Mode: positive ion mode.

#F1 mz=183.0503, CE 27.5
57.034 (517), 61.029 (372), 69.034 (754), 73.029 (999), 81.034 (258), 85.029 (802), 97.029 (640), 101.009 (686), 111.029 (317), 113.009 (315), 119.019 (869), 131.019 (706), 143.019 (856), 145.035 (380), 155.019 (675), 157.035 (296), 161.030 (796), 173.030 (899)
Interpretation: Losses from the precursor: C2H4 to 155.019.

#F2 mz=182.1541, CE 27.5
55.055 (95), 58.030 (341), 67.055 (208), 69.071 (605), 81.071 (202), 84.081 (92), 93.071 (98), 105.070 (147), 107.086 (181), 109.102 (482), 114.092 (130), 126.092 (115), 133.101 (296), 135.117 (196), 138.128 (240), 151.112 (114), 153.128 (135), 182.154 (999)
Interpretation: Likely formula C11H19NO ([M+H]+, ion C11H20NO+). Confidence 0.84.
Fragment ions: 55.055 C4H7+ loss of C7H13NO; 58.030 C2H4NO+ loss of C9H16; 67.055 C5H7+ loss of C6H13NO; 69.071 C5H9+ loss of C6H11NO; 81.071 C6H9+ loss of C5H11NO; 84.081 C5H10N+ loss of C6H10O; 93.071 C7H9+ loss of C4H11NO; 105.070 C8H9+ loss of C3H11NO; 107.086 C8H11+ loss of C3H9NO; 109.102 C8H13+ loss of C3H7NO; 114.092 C6H12NO+ loss of C5H8; 126.092 C7H12NO+ loss of C4H8; 133.101 C10H13+ loss of CH7NO; 135.117 C10H15+ loss of CH5NO; 138.128 C9H16N+ loss of C2H4O; 151.112 C10H15O+ loss of CH5N; 153.128 C10H17O+ loss of CH3N; 182.154 C11H20NO+ (precursor)

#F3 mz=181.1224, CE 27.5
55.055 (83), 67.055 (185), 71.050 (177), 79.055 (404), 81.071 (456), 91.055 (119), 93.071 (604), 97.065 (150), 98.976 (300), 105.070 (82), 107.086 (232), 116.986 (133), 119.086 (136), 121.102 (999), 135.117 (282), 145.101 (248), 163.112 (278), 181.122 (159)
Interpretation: Likely formula C11H16O2 ([M+H]+, ion C11H17O2+). Confidence 0.88.
Fragment ions: 55.055 C4H7+ loss of C7H10O2; 67.055 C5H7+ loss of C6H10O2; 71.050 C4H7O+ loss of C7H10O; 79.055 C6H7+ loss of C5H10O2; 81.071 C6H9+ loss of C5H8O2; 91.055 C7H7+ loss of C4H10O2; 93.071 C7H9+ loss of C4H8O2; 97.065 C6H9O+ loss of C5H8O; 105.070 C8H9+ loss of C3H8O2; 107.086 C8H11+ loss of C3H6O2; 119.086 C9H11+ loss of C2H6O2; 121.102 C9H13+ loss of C2H4O2; 135.117 C10H15+ loss of CH2O2; 145.101 C11H13+ loss of 2 H2O; 163.112 C11H15O+ loss of H2O; 181.122 C11H17O2+ (precursor)

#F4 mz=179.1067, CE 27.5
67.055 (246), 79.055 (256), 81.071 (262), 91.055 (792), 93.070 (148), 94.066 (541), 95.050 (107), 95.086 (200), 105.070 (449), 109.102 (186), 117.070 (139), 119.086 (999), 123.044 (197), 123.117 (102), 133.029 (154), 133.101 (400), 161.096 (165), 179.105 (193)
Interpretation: Likely formula C11H14O2 ([M+H]+, ion C11H15O2+). Confidence 0.84.
Fragment ions: 67.055 C5H7+ loss of C6H8O2; 79.055 C6H7+ loss of C5H8O2; 81.071 C6H9+ loss of C5H6O2; 91.055 C7H7+ loss of C4H8O2; 93.070 C7H9+ loss of C4H6O2; 95.050 C6H7O+ loss of C5H8O; 95.086 C7H11+ loss of C4H4O2; 105.070 C8H9+ loss of C3H6O2; 109.102 C8H13+ loss of C3H2O2; 117.070 C9H9+ loss of C2H6O2; 119.086 C9H11+ loss of C2H4O2; 123.044 C7H7O2+ loss of C4H8; 123.117 C9H15+ loss of C2O2; 133.101 C10H13+ loss of CH2O2; 161.096 C11H13O+ loss of H2O; 179.105 C11H15O2+ (precursor)

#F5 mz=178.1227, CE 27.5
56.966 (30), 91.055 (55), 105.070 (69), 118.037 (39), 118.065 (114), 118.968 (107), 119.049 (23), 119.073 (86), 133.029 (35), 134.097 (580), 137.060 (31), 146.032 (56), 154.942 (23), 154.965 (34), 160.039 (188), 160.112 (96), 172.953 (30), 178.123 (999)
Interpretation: Likely formula C11H15NO ([M+H]+, ion C11H16NO+). Confidence 0.72.
Fragment ions: 91.055 C7H7+ loss of C4H9NO; 105.070 C8H9+ loss of C3H7NO; 118.065 C8H8N+ loss of C3H8O; 119.073 C8H9N+•; 134.097 C9H12N+ loss of C2H4O; 160.112 C11H14N+ loss of H2O; 178.123 C11H16NO+ (precursor)

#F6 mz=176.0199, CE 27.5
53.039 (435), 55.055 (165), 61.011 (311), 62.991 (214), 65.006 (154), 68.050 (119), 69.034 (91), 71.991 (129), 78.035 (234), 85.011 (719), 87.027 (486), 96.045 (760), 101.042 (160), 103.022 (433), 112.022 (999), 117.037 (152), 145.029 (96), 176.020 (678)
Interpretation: [M+H]+ of C6H9NOS2; best candidate, uncertain: 1-Methylsulfinylbutenyl isothiocyante, C[S+]([O-])C=CCCN=C=S. Confidence 0.66.
Fragment ions: 53.039 C4H5+ loss of C2H5NOS2; 55.055 C4H7+ loss of C2H3NOS2; 61.011 C2H5S+ loss of C4H5NOS; 62.991 CH3OS+ loss of C5H7NS; 65.006 CH5OS+ loss of C5H5NS; 68.050 C4H6N+ loss of C2H4OS2; 69.034 C4H5O+ loss of C2H5NS2; 71.991 C2H2NS+ loss of C4H8OS; 78.035 C5H4N+ loss of CH6OS2; 85.011 C4H5S+ loss of C2H5NOS; 87.027 C4H7S+ loss of C2H3NOS; 96.045 C5H6NO+ loss of CH4S2; 101.042 C5H9S+ loss of CHNOS; 103.022 C4H7OS+ loss of C2H3NS; 112.022 C5H6NS+ loss of CH4OS; 117.037 C5H9OS+ loss of CHNS; 176.020 C6H10NOS2+ (precursor)
Structure candidates for C6H9NOS2 [M+H]+, most likely first: 1-Methylsulfinylbutenyl isothiocyante, C[S+]([O-])C=CCCN=C=S (66%); other (34%)

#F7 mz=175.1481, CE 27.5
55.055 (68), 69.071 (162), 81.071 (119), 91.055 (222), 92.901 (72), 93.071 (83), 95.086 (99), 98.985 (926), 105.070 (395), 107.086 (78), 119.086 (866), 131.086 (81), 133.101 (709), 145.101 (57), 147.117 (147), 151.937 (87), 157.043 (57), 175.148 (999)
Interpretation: The ion is C13H19+. Confidence 0.98.
Fragment ions: 55.055 C4H7+ loss of C9H12; 69.071 C5H9+ loss of C8H10; 81.071 C6H9+ loss of C7H10; 91.055 C7H7+ loss of C6H12; 93.071 C7H9+ loss of C6H10; 95.086 C7H11+ loss of C6H8; 105.070 C8H9+ loss of C5H10; 107.086 C8H11+ loss of C5H8; 119.086 C9H11+ loss of C4H8; 131.086 C10H11+ loss of C3H8; 133.101 C10H13+ loss of C3H6; 145.101 C11H13+ loss of C2H6; 147.117 C11H15+ loss of C2H4; 175.148 C13H19+ (precursor)
Structure candidates for C13H20O [M+H-H2O]+, most likely first: Ionone, CC(=O)C=CC1C(C)=CCCC1(C)C (10%); 2,4,7-Tridecatrienal, CCCCCC=CCC=CC=CC=O (6%); CCC=CC=CC=CC=CC(O)CC (in silico) (4%); 6-prop-1-en-2-yl-2,3,4,4a,5,6,7,8-octahydronaphthalen-2-ol, C=C(C)C1CCC2=CC(O)CCC2C1 (4%); C=CC=CCC(O)C=CC=CCCC (in silico) (3%); other (73%)

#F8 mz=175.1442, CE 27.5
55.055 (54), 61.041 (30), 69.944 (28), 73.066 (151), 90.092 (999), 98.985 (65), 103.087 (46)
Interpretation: Likely 1-(1-hydroxy-2-methylpropan-2-yl)-3-propan-2-ylurea, CC(C)NC(=O)NC(C)(C)CO (C8H18N2O2, [M+H]+). Class: Carboxylic acids and derivatives. Confidence 0.72.
Fragment ions: 55.055 C4H7+ loss of C4H12N2O2; 73.066 C4H9O+ from *C(C)(C)CO; 90.092 C4H12NO+ loss of C4H7NO; 103.087 C4H11N2O+ from *NC(=O)NC(C)C
Structure candidates for C8H18N2O2 [M+H]+, most likely first: 1-(1-hydroxy-2-methylpropan-2-yl)-3-propan-2-ylurea, CC(C)NC(=O)NC(C)(C)CO (72%); other (28%)

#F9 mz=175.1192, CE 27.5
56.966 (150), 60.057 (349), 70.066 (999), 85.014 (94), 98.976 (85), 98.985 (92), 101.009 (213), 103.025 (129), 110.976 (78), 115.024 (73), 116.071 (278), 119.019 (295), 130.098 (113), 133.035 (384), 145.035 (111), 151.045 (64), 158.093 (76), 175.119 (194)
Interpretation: Losses from the precursor: CH3NO to 130.098. Low-mass fragments fit 158.093 C6H12N3O2+, 130.098 C5H12N3O+, 116.071 C5H10NO2+.

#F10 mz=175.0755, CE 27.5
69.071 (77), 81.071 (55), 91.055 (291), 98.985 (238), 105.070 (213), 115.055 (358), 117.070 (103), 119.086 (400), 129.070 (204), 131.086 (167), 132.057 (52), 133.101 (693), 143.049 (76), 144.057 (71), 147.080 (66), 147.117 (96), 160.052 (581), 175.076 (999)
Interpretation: Tentative composition C11H11O2+. The call may need more than this one scan. Confidence 0.68.
Fragment ions: 91.055 C7H7+ loss of C4H4O2; 105.070 C8H9+ loss of C3H2O2; 115.055 C9H7+ loss of C2H4O2; 117.070 C9H9+ loss of C2H2O2; 119.086 C9H11+ loss of C2O2; 129.070 C10H9+ loss of CH2O2; 131.086 C10H11+ loss of CO2; 143.049 C10H7O+ loss of CH4O; 144.057 C10H8O+•; 147.080 C10H11O+ loss of CO; 160.052 C10H8O2+•; 175.076 C11H11O2+ (precursor)

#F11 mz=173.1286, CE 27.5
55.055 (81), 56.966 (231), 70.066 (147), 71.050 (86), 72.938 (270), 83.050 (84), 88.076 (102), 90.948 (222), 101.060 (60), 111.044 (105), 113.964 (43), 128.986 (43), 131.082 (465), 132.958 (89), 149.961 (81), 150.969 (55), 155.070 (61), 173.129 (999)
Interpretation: Likely formula C8H16N2O2 ([M+H]+, ion C8H17N2O2+).

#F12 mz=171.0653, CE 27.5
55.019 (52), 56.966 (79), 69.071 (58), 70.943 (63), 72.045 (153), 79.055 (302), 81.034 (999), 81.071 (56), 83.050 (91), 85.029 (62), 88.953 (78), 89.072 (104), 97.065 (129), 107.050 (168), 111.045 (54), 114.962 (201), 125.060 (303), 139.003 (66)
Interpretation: Likely formula C8H10O4 ([M+H]+, ion C8H11O4+). Confidence 0.90.
Fragment ions: 55.019 C3H3O+ loss of C5H8O3; 69.071 C5H9+ loss of C3H2O4; 79.055 C6H7+ loss of C2H4O4; 81.034 C5H5O+ loss of C3H6O3; 81.071 C6H9+ loss of C2H2O4; 83.050 C5H7O+ loss of C3H4O3; 85.029 C4H5O2+ loss of C4H6O2; 97.065 C6H9O+ loss of C2H2O3; 107.050 C7H7O+ loss of CH2O2 + H2O; 111.045 C6H7O2+ loss of C2H4O2; 125.060 C7H9O2+ loss of CH2O2

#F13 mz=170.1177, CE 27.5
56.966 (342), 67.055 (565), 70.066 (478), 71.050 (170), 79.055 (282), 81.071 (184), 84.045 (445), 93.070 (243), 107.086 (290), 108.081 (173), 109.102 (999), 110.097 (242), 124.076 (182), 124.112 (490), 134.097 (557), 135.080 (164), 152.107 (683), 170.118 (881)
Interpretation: Likely formula C9H15NO2 ([M+H]+, ion C9H16NO2+). Confidence 0.78.
Fragment ions: 67.055 C5H7+ loss of C4H9NO2; 70.066 C4H8N+ loss of C5H8O2; 71.050 C4H7O+ loss of C5H9NO; 79.055 C6H7+ loss of C3H9NO2; 81.071 C6H9+ loss of C3H7NO2; 84.045 C4H6NO+ loss of C5H10O; 93.070 C7H9+ loss of C2H7NO2; 107.086 C8H11+ loss of CH5NO2; 108.081 C7H10N+ loss of C2H6O2; 109.102 C8H13+ loss of CH3NO2; 110.097 C7H12N+ loss of C2H4O2; 124.076 C7H10NO+ loss of C2H6O; 124.112 C8H14N+ loss of CH2O2; 134.097 C9H12N+ loss of 2 H2O; 135.080 C9H11O+ loss of H2O + NH3; 152.107 C9H14NO+ loss of H2O; 170.118 C9H16NO2+ (precursor)

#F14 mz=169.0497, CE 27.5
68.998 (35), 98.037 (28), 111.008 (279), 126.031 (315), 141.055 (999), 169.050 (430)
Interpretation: [M+H]+ of C8H8O4; best candidate, uncertain: 2,6-Dimethoxyquinone, COC1=CC(=O)C=C(OC)C1=O. Class: Organooxygen compounds. Confidence 0.58.
Fragment ions: 111.008 C5H3O3+ loss of C3H6O; 126.031 C6H6O3+•; 141.055 C7H9O3+ loss of CO; 169.050 C8H9O4+ (precursor)
Structure candidates for C8H8O4 [M+H]+, most likely first: 2,6-Dimethoxyquinone, COC1=CC(=O)C=C(OC)C1=O (58%); 2,5-Dimethoxy-1,4-benzoquinone, COC1=CC(=O)C(OC)=CC1=O (14%); 4,5-dimethoxycyclohexa-3,5-diene-1,2-dione, COC1=CC(=O)C(=O)C=C1OC (5%); 3,5-dimethoxycyclohexa-3,5-diene-1,2-dione, COC1=CC(=O)C(=O)C(OC)=C1 (4%); other (19%)

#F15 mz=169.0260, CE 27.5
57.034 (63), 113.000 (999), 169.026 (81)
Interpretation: Formula candidates: C4H10O5P+, score 0.52. Top candidate: [M+H]+ of C4H9O5P. Assuming C4H10O5P+: assigned ions: 113.000 CH6O4P+, 57.034 C3H5O+.

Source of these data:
Study organism: Adiantum capillus-veneris
Acquired on: Q Exactive
Project: Reference metabolome of Adiantum capillus-veneris, several tissues, redundant spectra removed
